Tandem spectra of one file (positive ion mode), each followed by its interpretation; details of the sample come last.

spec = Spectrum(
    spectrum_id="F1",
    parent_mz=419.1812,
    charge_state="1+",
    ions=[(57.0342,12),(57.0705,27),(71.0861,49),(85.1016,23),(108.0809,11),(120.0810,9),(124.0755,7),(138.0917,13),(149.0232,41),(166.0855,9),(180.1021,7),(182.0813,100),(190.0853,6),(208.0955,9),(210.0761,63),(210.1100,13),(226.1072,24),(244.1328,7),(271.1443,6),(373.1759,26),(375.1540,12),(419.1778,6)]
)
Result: Tentative composition C21H27N2O7+. The call may need more than this one scan. RT 235 s.
Peaks: 57.0342 = C3H5O+; 57.0705 = C4H9+; 71.0861 = C5H11+; 85.1016 = C6H13+; 108.0809 = C7H10N+; 120.0810 = C8H10N+; 124.0755 = C7H10NO+; 138.0917 = C8H12NO+; 149.0232 = C8H5O3+; 180.1021 = C10H14NO2+; 182.0813 = C9H12NO3+; 210.0761 = C10H12NO4+; 226.1072 = C11H16NO4+; 244.1328 = C15H18NO2+; 271.1443 = C16H19N2O2+; 373.1759 = C20H25N2O5+; 419.1778 = C21H27N2O7+ (precursor)

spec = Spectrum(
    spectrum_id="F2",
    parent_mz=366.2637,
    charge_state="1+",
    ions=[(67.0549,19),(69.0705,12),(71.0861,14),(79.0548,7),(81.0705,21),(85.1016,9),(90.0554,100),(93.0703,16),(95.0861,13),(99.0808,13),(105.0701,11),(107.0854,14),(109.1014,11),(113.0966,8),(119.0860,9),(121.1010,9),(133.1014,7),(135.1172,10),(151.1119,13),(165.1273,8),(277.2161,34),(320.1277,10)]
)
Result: Tentatively the lipid FA 18:3;O amide of alanine (C21H35NO4, [M+H]+). RT 231 s.
Peaks: 67.0549 = C5H7+; 69.0705 = C5H9+; 71.0861 = C5H11+; 79.0548 = C6H7+; 81.0705 = C6H9+; 85.1016 = C6H13+; 90.0554 = C3H8NO2+; 93.0703 = C7H9+; 95.0861 = C7H11+; 99.0808 = C6H11O+; 105.0701 = C8H9+; 107.0854 = C8H11+; 109.1014 = C8H13+; 113.0966 = C7H13O+; 119.0860 = C9H11+; 121.1010 = C9H13+; 133.1014 = C10H13+; 135.1172 = C10H15+; 151.1119 = C10H15O+; 165.1273 = C11H17O+; 277.2161 = C18H29O2+

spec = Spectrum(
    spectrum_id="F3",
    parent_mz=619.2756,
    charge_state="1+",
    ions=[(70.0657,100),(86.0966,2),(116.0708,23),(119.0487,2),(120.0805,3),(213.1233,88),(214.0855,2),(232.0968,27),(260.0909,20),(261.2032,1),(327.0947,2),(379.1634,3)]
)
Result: Small ions: 116.0708 C5H10NO2+, 70.0657 C4H8N+. Often a marker: 70.0657 (proline immonium); isomers are possible. RT 243 s.

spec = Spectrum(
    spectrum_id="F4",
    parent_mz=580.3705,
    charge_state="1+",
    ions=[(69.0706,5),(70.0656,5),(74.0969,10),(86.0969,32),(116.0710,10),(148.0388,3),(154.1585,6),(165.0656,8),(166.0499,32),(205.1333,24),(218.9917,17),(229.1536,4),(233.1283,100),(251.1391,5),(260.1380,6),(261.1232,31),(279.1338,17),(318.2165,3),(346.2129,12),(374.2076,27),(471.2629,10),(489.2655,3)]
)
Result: Small ions: 166.0499 C8H8NO3+, 116.0710 C5H10NO2+, 86.0969 C5H12N+, 74.0969 C4H12N+. Often a marker: 86.0969 (leucine or isoleucine immonium); isomers are possible. RT 213 s.

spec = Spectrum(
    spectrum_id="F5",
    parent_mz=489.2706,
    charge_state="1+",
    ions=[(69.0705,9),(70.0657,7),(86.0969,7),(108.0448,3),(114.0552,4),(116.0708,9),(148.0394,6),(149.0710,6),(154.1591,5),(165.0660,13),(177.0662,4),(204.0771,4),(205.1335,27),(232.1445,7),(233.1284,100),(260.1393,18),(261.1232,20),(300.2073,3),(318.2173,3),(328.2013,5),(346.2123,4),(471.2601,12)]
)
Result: Losses from the precursor: H2O to 471.2601. Formula candidates: C25H37N4O6+, score 0.60. The first would be C25H36N4O6 as [M+H]+. Under C25H37N4O6+: assigned ions: 471.2601 C25H35N4O5+, 346.2123 C19H28N3O3+, 261.1232 C14H17N2O3+, 260.1393 C14H18N3O2+, 233.1284 C13H17N2O2+, 232.1445 C13H18N3O+, 205.1335 C12H17N2O+, 204.0771 C10H10N3O2+, 177.0662 C9H9N2O2+, 165.0660 C8H9N2O2+, 154.1591 C10H20N+, 149.0710 C8H9N2O+, 148.0394 C8H6NO2+, 116.0708 C5H10NO2+, 86.0969 C5H12N+, 70.0657 C4H8N+, 69.0705 C5H9+. RT 212 s.

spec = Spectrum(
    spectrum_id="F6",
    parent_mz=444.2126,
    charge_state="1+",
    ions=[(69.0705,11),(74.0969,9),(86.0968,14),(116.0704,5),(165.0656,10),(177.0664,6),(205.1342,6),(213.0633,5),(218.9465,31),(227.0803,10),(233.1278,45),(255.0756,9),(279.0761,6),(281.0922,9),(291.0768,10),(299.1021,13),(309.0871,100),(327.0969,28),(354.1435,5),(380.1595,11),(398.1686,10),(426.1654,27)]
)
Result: Ion formula C23H30N3O6+; adduct and structure open. Another ion of the same compound would help confirm this. Much of the strong signal is not assigned to this ion. RT 231 s.

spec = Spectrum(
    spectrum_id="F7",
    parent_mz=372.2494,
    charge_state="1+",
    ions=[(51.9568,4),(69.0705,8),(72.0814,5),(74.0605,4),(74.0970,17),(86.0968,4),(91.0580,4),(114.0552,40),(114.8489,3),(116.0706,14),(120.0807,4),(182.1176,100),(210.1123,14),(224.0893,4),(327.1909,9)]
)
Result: Tentative composition C18H34N3O5+. RT 240 s.
Peaks: 69.0705 = C5H9+; 72.0814 = C4H10N+; 74.0970 = C4H12N+; 86.0968 = C5H12N+; 114.0552 = C5H8NO2+; 116.0706 = C5H10NO2+; 182.1176 = C10H16NO2+; 210.1123 = C11H16NO3+

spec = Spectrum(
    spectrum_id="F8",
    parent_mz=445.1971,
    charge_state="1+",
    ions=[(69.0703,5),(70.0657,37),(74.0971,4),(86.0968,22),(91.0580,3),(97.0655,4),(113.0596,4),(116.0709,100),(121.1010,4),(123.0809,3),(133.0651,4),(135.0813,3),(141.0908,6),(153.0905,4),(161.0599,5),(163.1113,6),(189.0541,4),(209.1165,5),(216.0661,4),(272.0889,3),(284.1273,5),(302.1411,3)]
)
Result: Tentative composition C23H29N2O7+. RT 248 s.
Ranked candidates for C23H28N2O7 [M+H]+: 35% COc1ccc2c(CC(=O)N3CCCC3C(=O)NC(CC(C)C)C(=O)O)cc(=O)oc2c1; 65% other
Peaks: 69.0703 = C5H9+; 70.0657 = C4H8N+; 86.0968 = C5H12N+; 116.0709 = C5H10NO2+; 121.1010 = C9H13+; 141.0908 = C8H13O2+; 161.0599 = C10H9O2+; 163.1113 = C11H15O+; 216.0661 = C12H10NO3+

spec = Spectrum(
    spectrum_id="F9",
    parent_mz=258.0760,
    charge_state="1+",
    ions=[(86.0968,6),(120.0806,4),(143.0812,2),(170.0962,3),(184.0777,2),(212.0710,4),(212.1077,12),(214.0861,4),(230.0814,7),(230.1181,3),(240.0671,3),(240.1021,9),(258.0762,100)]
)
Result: Tentative composition C14H12NO4+. RT 216 s.

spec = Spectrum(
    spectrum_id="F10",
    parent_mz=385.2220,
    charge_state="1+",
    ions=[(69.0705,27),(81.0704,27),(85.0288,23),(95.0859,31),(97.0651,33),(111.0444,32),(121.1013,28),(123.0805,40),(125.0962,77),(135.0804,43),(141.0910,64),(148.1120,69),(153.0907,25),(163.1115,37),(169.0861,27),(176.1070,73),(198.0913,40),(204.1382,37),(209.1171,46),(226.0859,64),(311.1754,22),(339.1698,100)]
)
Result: Small ions: 148.1120 C10H14N+, 141.0910 C8H13O2+, 135.0804 C9H11O+, 125.0962 C8H13O+, 123.0805 C8H11O+, 121.1013 C9H13+, 111.0444 C6H7O2+, 97.0651 C6H9O+, 95.0859 C7H11+, 85.0288 C4H5O2+, 81.0704 C6H9+, 69.0705 C5H9+. RT 234 s.

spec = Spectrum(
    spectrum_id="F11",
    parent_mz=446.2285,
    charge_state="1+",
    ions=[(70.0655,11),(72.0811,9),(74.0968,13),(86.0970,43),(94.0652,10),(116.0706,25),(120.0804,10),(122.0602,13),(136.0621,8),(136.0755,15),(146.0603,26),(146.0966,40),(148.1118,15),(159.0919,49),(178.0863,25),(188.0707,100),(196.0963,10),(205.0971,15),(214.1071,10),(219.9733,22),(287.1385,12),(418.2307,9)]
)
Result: Tentative composition C23H32N3O6+. RT 226 s.
Peaks: 70.0655 = C4H8N+; 72.0811 = C4H10N+; 74.0968 = C4H12N+; 86.0970 = C5H12N+; 94.0652 = C6H8N+; 116.0706 = C5H10NO2+; 120.0804 = C8H10N+; 122.0602 = C7H8NO+; 136.0755 = C8H10NO+; 146.0603 = C9H8NO+; 146.0966 = C10H12N+; 148.1118 = C10H14N+; 159.0919 = C10H11N2+; 178.0863 = C10H12NO2+; 188.0707 = C11H10NO2+; 196.0963 = C10H14NO3+; 205.0971 = C11H13N2O2+; 214.1071 = C10H16NO4+

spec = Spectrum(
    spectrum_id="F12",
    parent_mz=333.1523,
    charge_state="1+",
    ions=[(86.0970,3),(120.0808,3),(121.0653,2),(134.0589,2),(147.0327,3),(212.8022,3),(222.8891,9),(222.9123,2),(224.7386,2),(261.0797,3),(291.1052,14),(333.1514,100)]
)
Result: Losses from the precursor: C3H6 to 291.1052. Small ions: 121.0653 C8H9O+, 120.0808 C8H10N+, 86.0970 C5H12N+. Often a marker: 120.0808 (phenylalanine immonium), 86.0970 (leucine or isoleucine immonium); isomers are possible. RT 239 s.

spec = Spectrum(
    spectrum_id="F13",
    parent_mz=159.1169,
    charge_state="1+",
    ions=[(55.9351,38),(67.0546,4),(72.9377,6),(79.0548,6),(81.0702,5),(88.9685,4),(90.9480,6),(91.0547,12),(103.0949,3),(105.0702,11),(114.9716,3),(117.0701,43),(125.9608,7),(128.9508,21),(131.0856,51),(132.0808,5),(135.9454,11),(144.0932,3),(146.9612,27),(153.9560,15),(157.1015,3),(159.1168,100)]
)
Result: Ion formula C12H15+; adduct and structure open. This scan alone may not settle the call. RT 248 s.

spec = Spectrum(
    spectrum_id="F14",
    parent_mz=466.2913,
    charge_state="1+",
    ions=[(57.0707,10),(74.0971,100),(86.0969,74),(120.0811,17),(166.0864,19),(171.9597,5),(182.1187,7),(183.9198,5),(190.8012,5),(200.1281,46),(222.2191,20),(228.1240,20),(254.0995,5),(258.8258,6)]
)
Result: Tentative composition C24H40N3O6+. RT 218 s.
Peaks: 57.0707 = C4H9+; 74.0971 = C4H12N+; 86.0969 = C5H12N+; 120.0811 = C8H10N+; 166.0864 = C9H12NO2+; 182.1187 = C10H16NO2+; 200.1281 = C10H18NO3+; 228.1240 = C11H18NO4+

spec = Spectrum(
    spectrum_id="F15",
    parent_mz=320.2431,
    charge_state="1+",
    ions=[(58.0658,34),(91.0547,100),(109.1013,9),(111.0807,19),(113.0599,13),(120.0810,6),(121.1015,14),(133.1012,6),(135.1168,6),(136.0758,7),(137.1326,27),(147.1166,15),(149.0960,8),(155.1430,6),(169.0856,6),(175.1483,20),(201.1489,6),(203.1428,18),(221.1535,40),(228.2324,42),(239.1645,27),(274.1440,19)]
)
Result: Tentative composition C16H34NO5+. RT 221 s.
Peaks: 91.0547 = C7H7+; 109.1013 = C8H13+; 111.0807 = C7H11O+; 113.0599 = C6H9O2+; 121.1015 = C9H13+; 133.1012 = C10H13+; 135.1168 = C10H15+; 137.1326 = C10H17+; 147.1166 = C11H15+; 149.0960 = C10H13O+; 155.1430 = C10H19O+; 169.0856 = C9H13O3+; 175.1483 = C13H19+; 201.1489 = C11H21O3+; 203.1428 = C14H19O+; 221.1535 = C14H21O2+; 228.2324 = C14H30NO+; 239.1645 = C14H23O3+

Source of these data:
Organisms in the study include: Botrytis cinerea, Bacillus subtilis
MS platform: Q Exactive HF
Study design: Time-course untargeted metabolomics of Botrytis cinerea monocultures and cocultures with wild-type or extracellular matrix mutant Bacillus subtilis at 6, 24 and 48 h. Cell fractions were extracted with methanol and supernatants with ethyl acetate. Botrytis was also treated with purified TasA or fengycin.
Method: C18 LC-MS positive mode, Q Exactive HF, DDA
Title: Botrytis-Bacillus - Interaction
